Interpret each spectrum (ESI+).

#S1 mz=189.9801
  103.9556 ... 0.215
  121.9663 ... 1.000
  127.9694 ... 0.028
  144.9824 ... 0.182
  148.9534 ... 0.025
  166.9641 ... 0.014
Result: Reads as inorganic or metal-containing ion. Confidence 0.80.

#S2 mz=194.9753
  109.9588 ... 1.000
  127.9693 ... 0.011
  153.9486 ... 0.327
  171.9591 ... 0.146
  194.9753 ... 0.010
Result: Reads as inorganic or metal-containing ion. Confidence 0.80.

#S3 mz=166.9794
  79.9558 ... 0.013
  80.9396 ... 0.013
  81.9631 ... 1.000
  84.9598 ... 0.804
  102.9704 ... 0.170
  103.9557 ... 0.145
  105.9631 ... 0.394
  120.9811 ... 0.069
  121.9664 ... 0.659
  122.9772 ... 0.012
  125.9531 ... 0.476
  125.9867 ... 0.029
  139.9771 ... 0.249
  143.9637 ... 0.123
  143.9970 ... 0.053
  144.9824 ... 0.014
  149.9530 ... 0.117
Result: Reads as inorganic or metal-containing ion. Confidence 0.80.

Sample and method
Mass spectrometer: Q Exactive
Sample metadata: method: positive mode, Fe/Cu/Zn infusion; run type: blank
Data set: 06102022 QE pos-mode
Tags: sponge, metal, halogen
